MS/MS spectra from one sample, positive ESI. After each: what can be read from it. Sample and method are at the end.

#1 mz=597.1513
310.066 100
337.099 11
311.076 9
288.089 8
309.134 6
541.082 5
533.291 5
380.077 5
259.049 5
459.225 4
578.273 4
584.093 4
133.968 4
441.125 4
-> Best ion formula, uncertain: C30H26N2NaO10+. A better scan would help confirm this. RT = 4.2 min.
Assigned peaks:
- m/z 541.082 C26H18N2NaO10+ (loss of C4H8)

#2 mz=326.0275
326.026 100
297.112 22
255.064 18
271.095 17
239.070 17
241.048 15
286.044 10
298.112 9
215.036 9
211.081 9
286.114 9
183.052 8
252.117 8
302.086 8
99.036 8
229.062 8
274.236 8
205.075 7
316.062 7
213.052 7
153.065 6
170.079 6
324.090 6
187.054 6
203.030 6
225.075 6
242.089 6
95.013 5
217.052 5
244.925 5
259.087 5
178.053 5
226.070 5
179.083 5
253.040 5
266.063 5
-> Composition C12H9ClF3N3NaO+; not identified further. Another ion of the same compound would help confirm this. RT = 4.7 min

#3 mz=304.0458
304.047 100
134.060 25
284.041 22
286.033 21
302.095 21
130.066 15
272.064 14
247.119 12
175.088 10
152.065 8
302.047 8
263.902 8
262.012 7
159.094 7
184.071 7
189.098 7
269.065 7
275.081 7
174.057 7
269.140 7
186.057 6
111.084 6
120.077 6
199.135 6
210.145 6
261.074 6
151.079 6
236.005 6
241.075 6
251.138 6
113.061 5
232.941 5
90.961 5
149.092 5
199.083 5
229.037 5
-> Composition C12H10ClF3N3O+; not identified further. A better scan would help confirm this. RT = 4.8 min

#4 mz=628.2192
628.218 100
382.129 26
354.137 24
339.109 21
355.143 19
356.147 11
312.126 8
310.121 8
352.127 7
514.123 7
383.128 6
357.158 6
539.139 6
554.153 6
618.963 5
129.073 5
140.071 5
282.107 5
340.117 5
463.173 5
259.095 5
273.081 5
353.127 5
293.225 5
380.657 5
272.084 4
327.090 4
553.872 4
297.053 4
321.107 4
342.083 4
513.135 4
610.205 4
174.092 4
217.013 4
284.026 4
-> Candidate ion formulas, none certain: C35H34NO10+ (92% of fragment height). RT = 5.2 min

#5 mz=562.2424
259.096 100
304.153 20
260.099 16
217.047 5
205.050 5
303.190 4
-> Candidate ion formulas, none certain: C25H41NO11P+ (100% of fragment height). RT = 6.1 min

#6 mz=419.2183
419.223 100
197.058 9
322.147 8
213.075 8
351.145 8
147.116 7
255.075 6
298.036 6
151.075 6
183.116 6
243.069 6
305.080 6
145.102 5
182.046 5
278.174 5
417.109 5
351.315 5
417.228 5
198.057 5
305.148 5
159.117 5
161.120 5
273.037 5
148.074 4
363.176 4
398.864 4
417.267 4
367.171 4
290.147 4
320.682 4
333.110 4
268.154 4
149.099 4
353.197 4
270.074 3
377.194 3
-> By mass alone: 159.117 C12H15+, 145.102 C11H13+. Candidate ion formulas, none certain: C22H31N2O6+ (76% of fragment height). RT = 7.2 min

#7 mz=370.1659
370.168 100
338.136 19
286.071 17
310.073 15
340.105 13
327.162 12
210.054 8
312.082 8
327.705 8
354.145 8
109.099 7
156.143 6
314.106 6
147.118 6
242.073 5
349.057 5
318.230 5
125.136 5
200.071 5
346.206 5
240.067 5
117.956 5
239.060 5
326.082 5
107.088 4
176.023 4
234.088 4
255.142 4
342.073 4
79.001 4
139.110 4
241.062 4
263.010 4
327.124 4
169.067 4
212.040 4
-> Best ion formula, uncertain: C21H24NO5+. A better scan would help confirm this. RT = 7.6 min

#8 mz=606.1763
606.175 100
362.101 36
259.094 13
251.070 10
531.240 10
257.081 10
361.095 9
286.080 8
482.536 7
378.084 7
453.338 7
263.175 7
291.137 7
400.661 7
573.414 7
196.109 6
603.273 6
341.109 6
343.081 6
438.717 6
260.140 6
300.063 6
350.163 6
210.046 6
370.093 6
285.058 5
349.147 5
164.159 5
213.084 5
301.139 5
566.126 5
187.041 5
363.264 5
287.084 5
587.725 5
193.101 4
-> [M+Na]+ of C33H29NO9; a weak lead is Cn1c2c(OC3c4c(ccc5ccc(=O)oc45)OC(C)(C)C3O)c(O)ccc2c(=O)c2c(O)cc3c(c21)C=CC(C)(C)O3 or something close to it. A better scan would help confirm this. RT = 7.7 min.
Assigned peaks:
- m/z 193.101 C15H13+
- m/z 196.109 C12H15NNa+
- m/z 257.081 C15H13O4+
- m/z 259.094 C13H16NaO4+
- m/z 260.140 C17H19NNa+
- m/z 285.058 C10H14NaO8+
- m/z 378.084 C17H16NO9+
- m/z 606.175 C33H29NNaO9+ precursor
Candidates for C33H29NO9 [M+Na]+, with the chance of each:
- 0.15 Cn1c2c(OC3c4c(ccc5ccc(=O)oc45)OC(C)(C)C3O)c(O)ccc2c(=O)c2c(O)cc3c(c21)C=CC(C)(C)O3
- 0.85 not listed

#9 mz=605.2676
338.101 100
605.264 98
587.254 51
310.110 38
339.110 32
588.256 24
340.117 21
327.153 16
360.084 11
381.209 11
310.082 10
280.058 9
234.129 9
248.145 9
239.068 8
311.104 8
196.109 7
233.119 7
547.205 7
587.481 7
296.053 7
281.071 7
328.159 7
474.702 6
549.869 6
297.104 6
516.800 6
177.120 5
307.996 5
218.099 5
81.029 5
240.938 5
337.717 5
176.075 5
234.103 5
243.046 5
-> Candidate ion formulas, none certain: C34H41N2O6S+ (91% of fragment height); C37H37N2O6+ (87% of fragment height). RT = 9.4 min

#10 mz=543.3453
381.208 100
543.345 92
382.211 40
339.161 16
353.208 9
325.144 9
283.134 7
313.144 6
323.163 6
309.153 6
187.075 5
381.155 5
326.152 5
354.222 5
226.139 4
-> Candidate ion formulas, none certain: C28H51N2O6S+ (90% of fragment height). RT = 12.8 min

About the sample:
Organism: Citrus sinensis
Acquired on: maXis 4G
Preparation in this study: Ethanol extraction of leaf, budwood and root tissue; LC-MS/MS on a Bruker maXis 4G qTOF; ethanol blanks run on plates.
Sample metadata: strain: Hamlin scion; extract: ethanol; health: Sick; material: Roots; disease rating: 3; genotype: rootstock Swingle; setting: orchard grove
Study: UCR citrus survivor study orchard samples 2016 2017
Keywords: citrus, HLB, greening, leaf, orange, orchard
